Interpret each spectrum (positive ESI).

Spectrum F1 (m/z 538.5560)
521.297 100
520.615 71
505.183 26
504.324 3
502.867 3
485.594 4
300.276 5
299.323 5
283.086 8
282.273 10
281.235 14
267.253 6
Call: Ion formula probably C35H72NO2+. This scan alone may not settle the call. Some main peaks are unassigned, so the spectrum may be mixed. Elutes at 61.9 min.

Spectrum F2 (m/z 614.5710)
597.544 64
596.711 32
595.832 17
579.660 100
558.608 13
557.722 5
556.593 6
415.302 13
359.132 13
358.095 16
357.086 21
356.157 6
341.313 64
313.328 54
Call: Ion formula probably C37H76NO5+. Elutes at 63.0 min.

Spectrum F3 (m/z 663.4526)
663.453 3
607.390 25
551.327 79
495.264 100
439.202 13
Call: [M+H]+ of C42H63O4P; probably Tris(2,4-di-tert-butylphenyl)phosphate, CC(C)(C)c1ccc(OP(=O)(Oc2ccc(C(C)(C)C)cc2C(C)(C)C)Oc2ccc(C(C)(C)C)cc2C(C)(C)C)c(C(C)(C)C)c1 or a near isomer. Likely class: Organic phosphoric acids and derivatives. (p = 0.75). Elutes at 64.7 min.
Ranked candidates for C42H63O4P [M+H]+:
Tris(2,4-di-tert-butylphenyl)phosphate, CC(C)(C)c1ccc(OP(=O)(Oc2ccc(C(C)(C)C)cc2C(C)(C)C)Oc2ccc(C(C)(C)C)cc2C(C)(C)C)c(C(C)(C)C)c1: 40%
tris(3,5-ditert-butylphenyl) phosphate, CC(C)(C)c1cc(OP(=O)(Oc2cc(C(C)(C)C)cc(C(C)(C)C)c2)Oc2cc(C(C)(C)C)cc(C(C)(C)C)c2)cc(C(C)(C)C)c1: 4%
other: 56%
Peaks:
m/z 439.202 C26H32O4P+
m/z 495.264 C30H40O4P+ (C12H24 lost)
m/z 551.327 C34H48O4P+ (C8H16 lost)
m/z 607.390 C38H56O4P+ (C4H8 lost)
m/z 663.453 C42H64O4P+ (precursor)

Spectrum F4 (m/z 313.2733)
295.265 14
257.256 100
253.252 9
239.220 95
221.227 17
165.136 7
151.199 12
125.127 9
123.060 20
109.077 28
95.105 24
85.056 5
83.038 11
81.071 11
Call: Ion formula probably C19H37O3+. Elutes at 63.2 min.

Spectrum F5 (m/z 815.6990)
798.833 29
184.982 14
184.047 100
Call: Ion formula probably C47H96N2O6P+. Elutes at 63.9 min.

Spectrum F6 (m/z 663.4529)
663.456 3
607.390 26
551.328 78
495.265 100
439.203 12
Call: [M+H]+ of C42H63O4P; probably Tris(2,4-di-tert-butylphenyl)phosphate, CC(C)(C)c1ccc(OP(=O)(Oc2ccc(C(C)(C)C)cc2C(C)(C)C)Oc2ccc(C(C)(C)C)cc2C(C)(C)C)c(C(C)(C)C)c1 or a near isomer. (p = 0.75). Elutes at 63.7 min.
Ranked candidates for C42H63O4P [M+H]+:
Tris(2,4-di-tert-butylphenyl)phosphate, CC(C)(C)c1ccc(OP(=O)(Oc2ccc(C(C)(C)C)cc2C(C)(C)C)Oc2ccc(C(C)(C)C)cc2C(C)(C)C)c(C(C)(C)C)c1: 40%
tris(3,5-ditert-butylphenyl) phosphate, CC(C)(C)c1cc(OP(=O)(Oc2cc(C(C)(C)C)cc(C(C)(C)C)c2)Oc2cc(C(C)(C)C)cc(C(C)(C)C)c2)cc(C(C)(C)C)c1: 4%
other: 56%
Peaks:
m/z 439.203 C26H32O4P+
m/z 495.265 C30H40O4P+ (C12H24 lost)
m/z 551.328 C34H48O4P+ (C8H16 lost)
m/z 607.390 C38H56O4P+ (C4H8 lost)
m/z 663.456 C42H64O4P+ (precursor)

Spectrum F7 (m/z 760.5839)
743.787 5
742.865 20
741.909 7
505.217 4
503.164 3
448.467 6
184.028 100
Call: Ion formula C42H83NO8P+; adduct and structure open. Likely class: Glycerophospholipids. This scan alone may not settle the call. (p = 0.91). Elutes at 65.4 min.
Peaks:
m/z 184.028 C8H9O3P+•

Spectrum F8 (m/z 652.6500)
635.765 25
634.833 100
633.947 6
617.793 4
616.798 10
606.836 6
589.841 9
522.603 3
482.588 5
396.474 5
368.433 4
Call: Likely inorganic or metal-containing ion. This scan alone may not settle the call. (p = 0.75). Elutes at 65.4 min.

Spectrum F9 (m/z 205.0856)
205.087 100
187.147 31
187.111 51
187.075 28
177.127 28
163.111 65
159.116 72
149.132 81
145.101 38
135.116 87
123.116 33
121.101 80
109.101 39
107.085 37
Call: Ion formula C12H13O3+; adduct and structure open. This scan alone may not settle the call. Elutes at 64.8 min.

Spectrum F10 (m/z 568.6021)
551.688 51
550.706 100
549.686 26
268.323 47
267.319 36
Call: Ion formula C37H78NO2+; adduct and structure open. This scan alone may not settle the call. Elutes at 62.0 min.

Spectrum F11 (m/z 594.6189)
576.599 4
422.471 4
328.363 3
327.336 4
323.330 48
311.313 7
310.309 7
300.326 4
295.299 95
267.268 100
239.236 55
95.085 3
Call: Ranked ion formulas (unconfirmed): C39H80NO2+ 0.56. Assuming C39H80NO2+: assigned ions: 323.330 C22H43O+, 310.309 C20H40NO+, 295.299 C20H39O+, 267.268 C18H35O+, 239.236 C16H31O+. Elutes at 65.4 min.

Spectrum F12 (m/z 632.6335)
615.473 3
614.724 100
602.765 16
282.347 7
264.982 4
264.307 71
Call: Likely inorganic or metal-containing ion. (p = 0.80). Elutes at 65.3 min.

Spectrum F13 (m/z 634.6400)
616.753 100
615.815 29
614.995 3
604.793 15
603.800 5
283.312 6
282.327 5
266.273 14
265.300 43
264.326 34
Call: Likely inorganic or metal-containing ion. This scan alone may not settle the call. (p = 0.78). Elutes at 65.3 min.

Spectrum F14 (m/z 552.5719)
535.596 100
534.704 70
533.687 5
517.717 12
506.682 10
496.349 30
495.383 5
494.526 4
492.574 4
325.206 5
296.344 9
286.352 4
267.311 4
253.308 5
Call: Ion formula probably C36H74NO2+. This scan alone may not settle the call. Elutes at 62.3 min.

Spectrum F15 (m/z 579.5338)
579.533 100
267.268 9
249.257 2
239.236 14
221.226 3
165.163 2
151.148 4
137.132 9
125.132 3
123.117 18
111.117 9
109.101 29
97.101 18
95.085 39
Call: Ion formula probably C37H71O4+. Elutes at 63.0 min.
Peaks:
m/z 95.085 C7H11+
m/z 97.101 C7H13+
m/z 109.101 C8H13+
m/z 111.117 C8H15+
m/z 123.117 C9H15+
m/z 125.132 C9H17+
m/z 137.132 C10H17+
m/z 151.148 C11H19+
m/z 165.163 C12H21+
m/z 221.226 C16H29+
m/z 239.236 C16H31O+
m/z 249.257 C18H33+
m/z 267.268 C18H35O+
m/z 579.533 C37H71O4+ (precursor)

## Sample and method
Organism or sample type: Homo sapiens
Acquired on: LTQ Orbitrap Velos
This injection: time: 0 h; treatment: icMERS-CoV infection; method: lipidomics LC-MS/MS, HSST3 column, positive mode; material: primary lung fibroblasts
Title: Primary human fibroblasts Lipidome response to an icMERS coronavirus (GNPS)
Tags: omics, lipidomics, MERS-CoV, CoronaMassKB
